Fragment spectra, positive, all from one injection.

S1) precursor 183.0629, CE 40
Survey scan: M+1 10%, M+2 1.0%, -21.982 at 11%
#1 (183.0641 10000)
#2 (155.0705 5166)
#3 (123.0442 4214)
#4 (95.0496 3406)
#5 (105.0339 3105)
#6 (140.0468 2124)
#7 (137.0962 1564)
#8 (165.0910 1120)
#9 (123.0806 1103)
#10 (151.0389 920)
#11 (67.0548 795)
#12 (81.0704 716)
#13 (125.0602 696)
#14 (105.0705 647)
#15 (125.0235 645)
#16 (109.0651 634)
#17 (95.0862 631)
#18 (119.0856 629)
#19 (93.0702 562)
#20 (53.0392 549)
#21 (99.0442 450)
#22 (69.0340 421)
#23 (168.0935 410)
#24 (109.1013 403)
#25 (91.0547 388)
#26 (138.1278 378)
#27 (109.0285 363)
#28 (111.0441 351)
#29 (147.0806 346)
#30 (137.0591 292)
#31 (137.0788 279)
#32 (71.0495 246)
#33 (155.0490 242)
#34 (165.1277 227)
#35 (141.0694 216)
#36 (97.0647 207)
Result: By mass alone: 125.0235 C6H5O3+, 111.0441 C6H7O2+, 109.0285 C6H5O2+, 99.0442 C5H7O2+, 81.0704 C6H9+, 69.0340 C4H5O+, 67.0548 C5H7+, 53.0392 C4H5+. Eluted at 340 s.

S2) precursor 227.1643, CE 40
#1 (107.0859 10000) <C8H11+ (C5H12O3 lost)>
#2 (125.0962 8617) <C8H13O+ (C5H10O2 lost)>
#3 (97.1016 7090) <C7H13+ (C6H10O3 lost)>
#4 (227.1646 7090) <C13H23O3+ precursor>
#5 (55.0550 5609) <C4H7+ (C9H16O3 lost)>
#6 (167.0703 5346)
#7 (81.0705 5149) <C6H9+ (C7H14O3 lost)>
#8 (191.1433 4949) <C13H19O+ (2 H2O lost)>
#9 (169.0860 4906) <C9H13O3+ (C4H10 lost)>
#10 (93.0704 4572) <C7H9+ (C6H14O3 lost)>
#11 (79.0548 4379) <C6H7+ (C7H16O3 lost)>
#12 (121.1013 4352) <C9H13+ (C4H10O3 lost)>
#13 (95.0859 4167) <C7H11+ (C6H12O3 lost)>
#14 (109.1016 4093) <C8H13+ (C5H10O3 lost)>
#15 (67.0549 3977) <C5H7+ (C8H16O3 lost)>
#16 (209.1536 3971) <C13H21O2+ (H2O lost)>
#17 (95.0496 3932) <C6H7O+ (C7H16O2 lost)>
#18 (90.9771 3722)
#19 (69.0705 3625) <C5H9+ (C8H14O3 lost)>
#20 (135.0806 3449)
#21 (189.1123 3219)
#22 (173.1323 3140) <C13H17+ (3 H2O lost)>
#23 (83.0861 3093) <C6H11+ (C7H12O3 lost)>
#24 (71.0498 2985) <C4H7O+ (C9H16O2 lost)>
#25 (163.1482 2651) <C12H19+ (CH2O2 + H2O lost)>
#26 (151.1120 2649) <C10H15O+ (C3H8O2 lost)>
#27 (149.0964 2518) <C10H13O+ (C3H10O2 lost)>
#28 (97.0650 2496) <C6H9O+ (C7H14O2 lost)>
#29 (133.1014 2496) <C10H13+ (C3H10O3 lost)>
#30 (184.0752 2451)
#31 (69.0342 2398) <C4H5O+ (C9H18O2 lost)>
#32 (55.0186 2390) <C3H3O+ (C10H20O2 lost)>
#33 (181.0496 2319)
#34 (153.0915 2284) <C9H13O2+ (C4H10O lost)>
#35 (105.0702 2129) <C8H9+ (C5H14O3 lost)>
#36 (83.0497 2004) <C5H7O+ (C8H16O2 lost)>
Result: C13H23O3+; most likely C13H22O3 as [M+H]+. No structure assigned. Confidence 0.72. The spectrum may be mixed. Eluted at 341 s.

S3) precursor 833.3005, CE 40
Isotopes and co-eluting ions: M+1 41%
#1 (833.2977 10000) <C42H50NaO16+ precursor>
#2 (175.0366 5825) <C8H8NaO3+>
#3 (205.0470 1655) <C9H10NaO4+>
#4 (300.9714 585)
#5 (455.1671 518)
#6 (453.1504 416) <C32H21O3+>
#7 (218.0562 312)
#8 (440.1425 290)
#9 (429.1489 280)
#10 (483.1646 278)
#11 (636.2125 268)
#12 (176.0419 222)
#13 (582.7318 203)
#14 (232.0698 197)
#15 (517.9453 196)
#16 (204.0390 188)
#17 (423.1379 186)
#18 (303.9255 184)
#19 (381.0905 179)
#20 (69.0539 154)
#21 (67.0996 143)
Result: C42H50NaO16+; most likely C42H50O16 as [M+Na]+. No structure assigned. Confidence 0.80. Eluted at 340 s.
Structure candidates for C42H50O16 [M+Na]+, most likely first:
COc1cc(C(O)C(CO)Oc2c(OC)cc(C3OCC4C(c5cc(OC)c(OC(CO)C(O)c6ccc(O)c(OC)c6)c(OC)c5)OCC34)cc2OC)ccc1O: 22%
COc1cc(C(O)C(CO)Oc2ccc(C(O)C(CO)Oc3c(OC)cc(C4OCC5C(c6cc(OC)c(O)c(OC)c6)OCC45)cc3OC)cc2OC)ccc1O: 6%
COc1cc(C(O)C(CO)Oc2c(OC)cc(C(O)C(CO)Oc3c(OC)cc(C4Oc5c(OC)cc(C=CCO)cc5C4CO)cc3OC)cc2OC)ccc1O: 5%
COc1cc(C(O)C(CO)Oc2c(OC)cc(C3OCC4C(c5cc(OC)c(OC(CO)C(O)c6cccc(O)c6OC)c(OC)c5)OCC34)cc2OC)ccc1O: 4%
something else: 63%

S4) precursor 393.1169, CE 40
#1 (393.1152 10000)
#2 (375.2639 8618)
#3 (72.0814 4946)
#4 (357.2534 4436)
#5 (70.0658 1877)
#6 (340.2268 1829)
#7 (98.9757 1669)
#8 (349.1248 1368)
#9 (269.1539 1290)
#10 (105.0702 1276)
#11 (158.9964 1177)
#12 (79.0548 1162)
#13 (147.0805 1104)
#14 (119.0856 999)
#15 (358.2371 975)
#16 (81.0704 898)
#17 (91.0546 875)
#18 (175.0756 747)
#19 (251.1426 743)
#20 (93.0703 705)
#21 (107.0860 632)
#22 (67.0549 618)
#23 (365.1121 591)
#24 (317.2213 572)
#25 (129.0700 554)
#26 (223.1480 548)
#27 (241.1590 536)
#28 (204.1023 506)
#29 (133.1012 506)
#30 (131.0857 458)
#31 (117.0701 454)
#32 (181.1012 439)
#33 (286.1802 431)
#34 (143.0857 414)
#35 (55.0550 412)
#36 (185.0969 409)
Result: By mass alone: 133.1012 C10H13+, 131.0857 C10H11+, 129.0700 C10H9+, 119.0856 C9H11+, 117.0701 C9H9+, 107.0860 C8H11+, 105.0702 C8H9+, 93.0703 C7H9+, 91.0546 C7H7+, 81.0704 C6H9+, 79.0548 C6H7+, 72.0814 C4H10N+, 70.0658 C4H8N+, 67.0549 C5H7+. The spectrum may be mixed. Eluted at 340 s.

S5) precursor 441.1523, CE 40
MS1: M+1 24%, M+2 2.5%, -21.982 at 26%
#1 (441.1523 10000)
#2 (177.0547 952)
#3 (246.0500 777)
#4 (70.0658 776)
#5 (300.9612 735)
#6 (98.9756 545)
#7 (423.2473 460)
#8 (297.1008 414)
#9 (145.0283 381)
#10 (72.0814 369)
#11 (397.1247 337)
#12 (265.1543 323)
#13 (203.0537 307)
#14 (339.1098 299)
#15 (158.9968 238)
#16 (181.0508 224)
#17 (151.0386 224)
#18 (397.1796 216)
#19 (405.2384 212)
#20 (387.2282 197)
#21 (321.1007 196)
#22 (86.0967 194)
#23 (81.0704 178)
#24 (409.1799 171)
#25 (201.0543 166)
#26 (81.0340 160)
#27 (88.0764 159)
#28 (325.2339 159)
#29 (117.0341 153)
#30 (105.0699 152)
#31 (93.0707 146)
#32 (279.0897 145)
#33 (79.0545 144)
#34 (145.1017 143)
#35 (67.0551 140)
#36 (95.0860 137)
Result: By mass alone: 145.1017 C11H13+, 105.0699 C8H9+, 95.0860 C7H11+, 93.0707 C7H9+, 88.0764 C4H10NO+, 86.0967 C5H12N+, 81.0704 C6H9+, 81.0340 C5H5O+, 79.0545 C6H7+, 72.0814 C4H10N+, 70.0658 C4H8N+. Eluted at 340 s.

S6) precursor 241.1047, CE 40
#1 (241.1040 10000) <C10H18NaO5+ precursor>
#2 (181.0482 941) <C7H10NaO4+ (C3H8O lost)>
#3 (167.0709 660) <C9H11O3+ (CH7NaO2 lost)>
#4 (93.0702 618) <C7H9+ (C3H9NaO5 lost)>
#5 (58.0659 551)
#6 (226.0621 484)
#7 (81.0704 437) <C6H9+ (C4H9NaO5 lost)>
#8 (69.0343 406) <C4H5O+ (C6H13NaO4 lost)>
#9 (107.0858 358) <C8H11+ (C2H7NaO5 lost)>
#10 (111.0805 331) <C7H11O+ (C3H7NaO4 lost)>
#11 (69.0703 326) <C5H9+ (C5H9NaO5 lost)>
#12 (195.1382 316)
#13 (185.0963 304)
#14 (121.1011 295) <C9H13+ (CH5NaO5 lost)>
#15 (223.1487 284)
#16 (95.0857 282) <C7H11+ (C3H7NaO5 lost)>
#17 (83.0494 267) <C5H7O+ (C5H11NaO4 lost)>
#18 (198.0679 264)
#19 (157.1012 259)
#20 (199.1121 258)
#21 (157.0863 254) <C8H13O3+ (C2H5NaO2 lost)>
#22 (195.1169 245)
#23 (196.0978 243)
#24 (121.0649 239) <C8H9O+ (C2H9NaO4 lost)>
#25 (181.1022 234)
#26 (163.1123 231)
#27 (123.1168 229) <C9H15+ (CH3NaO5 lost)>
#28 (181.0865 228) <C10H13O3+ (H5NaO2 lost)>
#29 (143.0855 224)
#30 (105.0697 222) <C8H9+ (C2H9NaO5 lost)>
#31 (177.1281 212)
#32 (171.1169 210)
#33 (229.0016 209)
#34 (91.0546 208) <C7H7+ (C3H11NaO5 lost)>
#35 (93.0368 206)
#36 (97.0652 204) <C6H9O+ (C4H9NaO4 lost)>
Result: Tentative composition C10H18NaO5+. The call may need more than this one scan. Confidence 0.66. The spectrum may be mixed. Eluted at 341 s.

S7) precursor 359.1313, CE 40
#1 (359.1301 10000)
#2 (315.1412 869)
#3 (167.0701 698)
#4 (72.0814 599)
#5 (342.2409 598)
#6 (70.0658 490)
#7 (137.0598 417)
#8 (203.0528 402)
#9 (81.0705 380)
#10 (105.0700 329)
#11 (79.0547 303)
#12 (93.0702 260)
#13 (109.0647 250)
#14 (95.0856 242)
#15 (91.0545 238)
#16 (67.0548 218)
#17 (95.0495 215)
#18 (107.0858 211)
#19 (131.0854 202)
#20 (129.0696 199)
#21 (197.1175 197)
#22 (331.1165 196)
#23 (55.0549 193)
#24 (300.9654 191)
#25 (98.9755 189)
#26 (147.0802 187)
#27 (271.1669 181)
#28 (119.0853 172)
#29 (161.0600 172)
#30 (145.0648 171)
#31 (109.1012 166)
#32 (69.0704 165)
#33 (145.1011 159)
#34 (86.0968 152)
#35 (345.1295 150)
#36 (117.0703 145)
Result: By mass alone: 145.1011 C11H13+, 131.0854 C10H11+, 129.0696 C10H9+, 119.0853 C9H11+, 117.0703 C9H9+, 109.1012 C8H13+, 107.0858 C8H11+, 105.0700 C8H9+, 95.0856 C7H11+, 95.0495 C6H7O+, 93.0702 C7H9+, 91.0545 C7H7+, 86.0968 C5H12N+, 81.0705 C6H9+, 79.0547 C6H7+, 72.0814 C4H10N+, 70.0658 C4H8N+, 69.0704 C5H9+, 67.0548 C5H7+, 55.0549 C4H7+. The spectrum may be mixed. Eluted at 340 s.

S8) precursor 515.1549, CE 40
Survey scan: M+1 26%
#1 (177.0547 10000) <C10H9O3+>
#2 (145.0284 4324) <C9H5O2+>
#3 (303.0864 1326) <C16H15O6+>
#4 (117.0338 1154) <C8H5O+>
#5 (149.0598 623) <C9H9O2+>
#6 (127.0392 411) <C6H7O3+>
#7 (109.0289 362)
#8 (217.8616 291)
#9 (89.0389 235)
#10 (497.2698 172)
#11 (67.0183 158)
#12 (72.0812 158)
#13 (178.0578 156)
#14 (70.0655 144)
#15 (147.0435 135)
#16 (285.0757 126)
#17 (81.0339 126)
#18 (207.0645 106)
Result: C26H27O11+; most likely C26H26O11 as [M+H]+. No structure assigned. Class: Cinnamic acids and derivatives. Confidence 0.70. Eluted at 341 s.
Structure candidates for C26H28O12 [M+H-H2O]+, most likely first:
COc1cc(C=CC(=O)OC2C(O)C(O)C(O)C(OC(=O)C=Cc3ccc(O)c(OC)c3)C2O)ccc1O: 9%
COc1cc(C=CC(=O)OC2C(O)C(O)C(OC(=O)C=Cc3ccc(O)c(OC)c3)C(O)C2O)ccc1O: 6%
something else: 85%

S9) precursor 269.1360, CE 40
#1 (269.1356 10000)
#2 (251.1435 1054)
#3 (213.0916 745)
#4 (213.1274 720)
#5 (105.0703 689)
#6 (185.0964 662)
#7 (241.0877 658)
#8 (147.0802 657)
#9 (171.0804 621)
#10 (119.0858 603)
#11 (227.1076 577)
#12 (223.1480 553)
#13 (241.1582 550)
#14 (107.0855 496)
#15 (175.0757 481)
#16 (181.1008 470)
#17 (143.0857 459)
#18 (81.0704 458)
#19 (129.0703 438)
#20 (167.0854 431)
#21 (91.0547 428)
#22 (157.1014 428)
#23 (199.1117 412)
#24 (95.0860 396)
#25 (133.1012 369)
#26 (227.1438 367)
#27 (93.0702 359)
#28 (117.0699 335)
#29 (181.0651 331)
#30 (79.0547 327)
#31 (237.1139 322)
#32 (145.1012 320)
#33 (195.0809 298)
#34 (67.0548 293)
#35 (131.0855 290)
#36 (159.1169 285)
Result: By mass alone: 159.1169 C12H15+, 157.1014 C12H13+, 145.1012 C11H13+, 143.0857 C11H11+, 133.1012 C10H13+, 131.0855 C10H11+, 129.0703 C10H9+, 119.0858 C9H11+, 117.0699 C9H9+, 107.0855 C8H11+, 105.0703 C8H9+, 95.0860 C7H11+, 93.0702 C7H9+, 91.0547 C7H7+, 81.0704 C6H9+, 79.0547 C6H7+, 67.0548 C5H7+. The spectrum may be mixed. Eluted at 341 s.

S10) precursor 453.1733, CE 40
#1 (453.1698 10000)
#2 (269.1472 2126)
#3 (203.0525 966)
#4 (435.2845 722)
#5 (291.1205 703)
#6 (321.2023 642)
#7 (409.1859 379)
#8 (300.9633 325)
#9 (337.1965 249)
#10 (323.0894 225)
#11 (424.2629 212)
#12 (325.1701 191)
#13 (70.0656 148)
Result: Tentative composition C20H30NaO10+. This scan alone may not settle the call. The spectrum may be mixed. Eluted at 341 s.

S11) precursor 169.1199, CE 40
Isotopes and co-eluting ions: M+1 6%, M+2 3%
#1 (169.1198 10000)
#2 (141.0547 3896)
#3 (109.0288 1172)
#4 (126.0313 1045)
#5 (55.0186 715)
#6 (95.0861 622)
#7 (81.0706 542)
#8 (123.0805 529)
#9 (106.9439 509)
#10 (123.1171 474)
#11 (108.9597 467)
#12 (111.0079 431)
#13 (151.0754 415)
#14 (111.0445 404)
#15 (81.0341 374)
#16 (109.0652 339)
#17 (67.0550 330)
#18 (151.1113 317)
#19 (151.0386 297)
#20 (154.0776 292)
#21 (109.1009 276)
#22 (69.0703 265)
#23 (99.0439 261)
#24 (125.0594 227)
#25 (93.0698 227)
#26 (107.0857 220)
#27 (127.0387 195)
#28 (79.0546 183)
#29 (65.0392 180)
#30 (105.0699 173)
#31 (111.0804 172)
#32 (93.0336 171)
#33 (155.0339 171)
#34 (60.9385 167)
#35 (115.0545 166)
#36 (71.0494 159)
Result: By mass alone: 123.0805 C8H11O+, 109.0652 C7H9O+, 95.0861 C7H11+, 93.0698 C7H9+. Eluted at 341 s.

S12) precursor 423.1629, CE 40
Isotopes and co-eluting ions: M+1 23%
#1 (423.1617 10000) <C19H28NaO9+ precursor>
#2 (203.0526 6782) <C6H12NaO6+>
#3 (214.1612 484)
#4 (243.0996 367) <C13H16NaO3+ (C6H12O6 lost)>
#5 (204.0555 171)
#6 (405.2388 141)
#7 (70.0654 112)
#8 (300.9458 79)
#9 (387.2252 68)
Result: C19H28NaO9+; most likely C19H28O9 as [M+Na]+. No structure assigned. Confidence 0.85. Eluted at 340 s.

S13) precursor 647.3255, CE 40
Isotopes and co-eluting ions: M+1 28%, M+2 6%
#1 (647.3241 10000) <C27H47N6O12+ precursor>
#2 (289.0530 1719)
#3 (603.3361 1599) <C26H47N6O10+ (CO2 lost)>
#4 (381.2593 1509)
#5 (381.3100 980) <C20H39N5O2+•>
#6 (399.2697 931)
#7 (72.0814 808) <C4H10N+>
#8 (245.0635 550) <C6H9N6O5+>
#9 (70.0659 478) <C4H8N+>
#10 (561.3230 419)
#11 (399.3201 363)
#12 (629.3558 361)
#13 (300.9804 352)
#14 (363.2976 312) <C17H39N4O4+>
#15 (81.0702 301) <C6H9+>
#16 (71.9217 257)
#17 (71.9268 253)
#18 (95.0857 184) <C7H11+>
#19 (105.0697 184) <C8H9+>
#20 (346.2706 176) <C17H36N3O4+>
#21 (203.0542 166)
#22 (81.0338 159) <C5H5O+>
#23 (55.0550 158) <C4H7+>
#24 (543.3040 155) <C25H43N4O9+ (C2H4N2O3 lost)>
#25 (67.0548 153) <C5H7+>
#26 (85.0290 152) <C4H5O2+>
#27 (311.2170 141)
#28 (398.3062 135)
#29 (109.1012 134) <C8H13+>
#30 (380.3015 132)
#31 (604.3363 124)
#32 (515.2837 123) <C22H39N6O8+ (C5H8O4 lost)>
#33 (127.0391 119) <C6H7O3+>
#34 (91.0546 118) <C7H7+>
#35 (397.3042 117) <C17H41N4O6+>
#36 (351.2489 111) <C16H35N2O6+>
Result: Tentative composition C27H47N6O12+. The call may need more than this one scan. Confidence 0.66. Eluted at 340 s.

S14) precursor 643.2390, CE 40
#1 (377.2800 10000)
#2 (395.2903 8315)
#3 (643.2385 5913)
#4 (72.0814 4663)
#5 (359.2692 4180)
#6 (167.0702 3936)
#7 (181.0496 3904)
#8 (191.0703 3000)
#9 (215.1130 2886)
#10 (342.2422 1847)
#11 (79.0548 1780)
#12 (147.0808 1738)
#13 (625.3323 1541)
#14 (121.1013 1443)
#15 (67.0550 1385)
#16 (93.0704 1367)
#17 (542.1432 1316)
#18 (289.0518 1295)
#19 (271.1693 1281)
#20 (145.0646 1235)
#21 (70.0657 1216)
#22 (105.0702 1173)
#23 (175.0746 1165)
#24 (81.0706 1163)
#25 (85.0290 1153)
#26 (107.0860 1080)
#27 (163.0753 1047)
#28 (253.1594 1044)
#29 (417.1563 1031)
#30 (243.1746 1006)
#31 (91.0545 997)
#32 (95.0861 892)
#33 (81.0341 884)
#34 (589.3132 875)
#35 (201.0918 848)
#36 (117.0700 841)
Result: By mass alone: 121.1013 C9H13+, 117.0700 C9H9+, 107.0860 C8H11+, 105.0702 C8H9+, 95.0861 C7H11+, 93.0704 C7H9+, 91.0545 C7H7+, 85.0290 C4H5O2+, 81.0706 C6H9+, 81.0341 C5H5O+, 79.0548 C6H7+, 72.0814 C4H10N+, 70.0657 C4H8N+, 67.0550 C5H7+. The spectrum may be mixed. Eluted at 340 s.

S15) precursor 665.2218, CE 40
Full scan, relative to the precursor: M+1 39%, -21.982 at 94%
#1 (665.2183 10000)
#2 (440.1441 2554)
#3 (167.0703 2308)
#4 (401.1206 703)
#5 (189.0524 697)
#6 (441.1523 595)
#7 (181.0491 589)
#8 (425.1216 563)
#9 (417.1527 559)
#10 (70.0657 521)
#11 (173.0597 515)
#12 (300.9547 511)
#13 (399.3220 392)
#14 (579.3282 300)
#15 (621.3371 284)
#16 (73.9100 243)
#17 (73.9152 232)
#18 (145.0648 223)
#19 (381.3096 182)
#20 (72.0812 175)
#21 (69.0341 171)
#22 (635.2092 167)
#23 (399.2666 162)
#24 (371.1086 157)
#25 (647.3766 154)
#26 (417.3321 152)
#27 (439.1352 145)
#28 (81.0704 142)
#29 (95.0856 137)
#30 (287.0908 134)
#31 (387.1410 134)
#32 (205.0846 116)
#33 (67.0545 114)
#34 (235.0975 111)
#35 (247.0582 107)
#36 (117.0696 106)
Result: By mass alone: 95.0856 C7H11+, 81.0704 C6H9+, 72.0812 C4H10N+, 70.0657 C4H8N+, 69.0341 C4H5O+. Eluted at 341 s.

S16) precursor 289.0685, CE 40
#1 (289.0677 10000) <C13H14NaO6+ precursor>
#2 (81.0705 1640) <C6H9+>
#3 (113.0214 1328) <C3H6NaO3+ (C10H8O3 lost)>
#4 (177.0544 1212) <C10H9O3+ (C3H5NaO3 lost)>
#5 (95.0859 1055) <C7H11+ (C6H3NaO6 lost)>
#6 (105.0702 1013) <C8H9+ (C5H5NaO6 lost)>
#7 (98.9757 938)
#8 (93.0704 902) <C7H9+ (C6H5NaO6 lost)>
#9 (245.1223 828)
#10 (145.0285 822) <C9H5O2+ (C4H9NaO4 lost)>
#11 (109.1015 809)
#12 (199.1168 799)
#13 (127.0391 790) <C6H7O3+ (C7H7NaO3 lost)>
#14 (199.0376 762) <C10H8NaO3+ (C3H6O3 lost)>
#15 (119.0857 758) <C9H11+ (C4H3NaO6 lost)>
#16 (56.9656 725)
#17 (67.0549 723) <C5H7+>
#18 (91.0548 680) <C7H7+ (C6H7NaO6 lost)>
#19 (107.0856 663) <C8H11+ (C5H3NaO6 lost)>
#20 (229.0749 660)
#21 (171.1381 646)
#22 (123.1169 644)
#23 (257.0640 641)
#24 (272.2007 632)
#25 (275.0786 617)
#26 (90.9770 604)
#27 (55.0550 585) <C4H7+>
#28 (216.2451 552)
#29 (161.0971 526) <C11H13O+ (C2HNaO5 lost)>
#30 (145.1014 515)
#31 (259.1371 515)
#32 (135.0806 513) <C9H11O+ (C4H3NaO5 lost)>
#33 (69.0708 510) <C5H9+>
#34 (79.0548 506) <C6H7+>
#35 (72.0814 500)
#36 (109.0288 488) <C6H5O2+ (C7H9NaO4 lost)>
Result: C13H14NaO6+; most likely C13H14O6 as [M+Na]+. No structure assigned. Confidence 0.79. The spectrum may be mixed. Eluted at 340 s.

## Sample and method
Species: Triticum aestivum
Instrument: Thermo Q Exactive HF-X Orbitrap
Material: grain
Extract: 80% methanol
Strain: Zhoumai 22
Method: positive polarity, C18
Sample: cultivar: ZM22; sample source: wheat grains
Project: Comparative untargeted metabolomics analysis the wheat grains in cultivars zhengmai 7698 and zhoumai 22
